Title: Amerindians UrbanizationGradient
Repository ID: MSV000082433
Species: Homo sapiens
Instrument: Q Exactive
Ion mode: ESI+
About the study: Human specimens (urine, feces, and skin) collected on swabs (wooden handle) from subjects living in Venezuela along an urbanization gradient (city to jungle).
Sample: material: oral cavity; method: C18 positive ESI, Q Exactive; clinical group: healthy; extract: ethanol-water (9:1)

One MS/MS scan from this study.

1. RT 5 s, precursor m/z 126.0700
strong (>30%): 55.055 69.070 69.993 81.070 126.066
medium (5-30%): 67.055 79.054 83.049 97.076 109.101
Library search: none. Formula: undetermined. Small ions: 55.055 C4H7+.
